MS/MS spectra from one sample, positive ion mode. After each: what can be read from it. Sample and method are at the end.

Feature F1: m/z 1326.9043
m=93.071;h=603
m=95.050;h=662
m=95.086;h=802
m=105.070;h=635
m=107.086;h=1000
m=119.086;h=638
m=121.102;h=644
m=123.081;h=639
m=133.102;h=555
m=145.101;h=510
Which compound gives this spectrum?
By mass alone: 145.101 C11H13+, 133.102 C10H13+, 123.081 C8H11O+, 121.102 C9H13+, 119.086 C9H11+, 107.086 C8H11+, 105.070 C8H9+, 95.086 C7H11+, 95.050 C6H7O+, 93.071 C7H9+. Eluted at 16.2 min.

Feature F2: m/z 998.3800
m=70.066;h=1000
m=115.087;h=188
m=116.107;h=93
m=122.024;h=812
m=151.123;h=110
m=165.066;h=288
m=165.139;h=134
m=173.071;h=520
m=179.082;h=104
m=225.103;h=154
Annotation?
By mass alone: 165.139 C10H17N2+, 151.123 C9H15N2+, 116.107 C6H14NO+, 115.087 C5H11N2O+, 70.066 C4H8N+. Commonly read as 70.066 (proline immonium), though other structures fit. Eluted at 13.0 min.

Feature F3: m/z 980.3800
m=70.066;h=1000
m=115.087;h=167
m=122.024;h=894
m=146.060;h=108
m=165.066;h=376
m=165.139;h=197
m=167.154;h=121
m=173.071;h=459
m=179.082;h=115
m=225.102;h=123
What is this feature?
By mass alone: 167.154 C10H19N2+, 165.139 C10H17N2+, 115.087 C5H11N2O+, 70.066 C4H8N+. Commonly read as 70.066 (proline immonium), though other structures fit. Eluted at 13.7 min.

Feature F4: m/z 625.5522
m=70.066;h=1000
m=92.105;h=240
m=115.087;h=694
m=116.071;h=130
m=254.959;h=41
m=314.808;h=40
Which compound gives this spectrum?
C37H73N2O5+; most likely C37H72N2O5 as [M+H]+. No structure assigned. Likely class: Carboxylic acids and derivatives. Confidence 0.98. Eluted at 16.4 min.
Ranked candidates for C37H72N2O5 [M+H]+: Ornithine-containing lipid, CC(C)CCCCCCCCCCCC(=O)OC(CCCCCCCCCCCC(C)C)CC(=O)NC(CCCN)C(=O)O, p=13%; 5-amino-2-(9-decanoyloxydocosanoylamino)pentanoic acid, CCCCCCCCCCCCCC(CCCCCCCC(=O)NC(CCCN)C(=O)O)OC(=O)CCCCCCCCC, p=3%; CCCCCCCCCCCCCCCC(=O)OC(CCCCCCCC)CCCCCCC(=O)NC(CCCN)C(=O)O, p=3%; none of these, p=81%
Fragment ions: 70.066 C4H8N+; 115.087 C5H11N2O+; 116.071 C5H10NO2+

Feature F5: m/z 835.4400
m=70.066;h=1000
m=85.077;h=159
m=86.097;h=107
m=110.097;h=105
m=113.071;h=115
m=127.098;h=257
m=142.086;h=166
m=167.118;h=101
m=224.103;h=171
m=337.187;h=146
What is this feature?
By mass alone: 127.098 C5H11N4+, 113.071 C5H9N2O+, 110.097 C7H12N+, 86.097 C5H12N+, 85.077 C4H9N2+, 70.066 C4H8N+. Commonly read as 70.066 (proline immonium), though other structures fit. Eluted at 10.3 min.

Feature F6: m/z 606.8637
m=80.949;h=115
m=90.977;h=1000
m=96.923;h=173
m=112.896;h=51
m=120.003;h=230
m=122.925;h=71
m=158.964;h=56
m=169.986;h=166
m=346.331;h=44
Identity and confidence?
Likely inorganic or metal-containing ion. Confidence 0.80. Eluted at 2.9 min.

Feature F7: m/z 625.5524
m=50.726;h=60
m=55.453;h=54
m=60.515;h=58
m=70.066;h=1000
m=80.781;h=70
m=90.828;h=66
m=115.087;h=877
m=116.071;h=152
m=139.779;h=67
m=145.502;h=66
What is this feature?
C37H73N2O5+; most likely C37H72N2O5 as [M+H]+. No structure assigned. Confidence 1.00. Eluted at 20.0 min.
Ranked candidates for C37H72N2O5 [M+H]+: Ornithine-containing lipid, CC(C)CCCCCCCCCCCC(=O)OC(CCCCCCCCCCCC(C)C)CC(=O)NC(CCCN)C(=O)O, p=13%; 5-amino-2-(9-decanoyloxydocosanoylamino)pentanoic acid, CCCCCCCCCCCCCC(CCCCCCCC(=O)NC(CCCN)C(=O)O)OC(=O)CCCCCCCCC, p=3%; CCCCCCCCCCCCCCCC(=O)OC(CCCCCCCC)CCCCCCC(=O)NC(CCCN)C(=O)O, p=3%; none of these, p=81%
Fragment ions: 70.066 C4H8N+; 115.087 C5H11N2O+; 116.071 C5H10NO2+

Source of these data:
Organism: Theonella swinhoei
Instrument: Q Exactive
Preparation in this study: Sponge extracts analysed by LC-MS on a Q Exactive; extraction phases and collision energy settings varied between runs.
Study design: Extracts of Theonella swinhoei (white chemotype) sponges from Israel and Japan were analysed by LC-MS to study production of theonellamide peptides. Runs cover whole sponge, separated cell fractions and different extraction or acquisition settings.
Title: Theonella swinhoei (white chemotype)
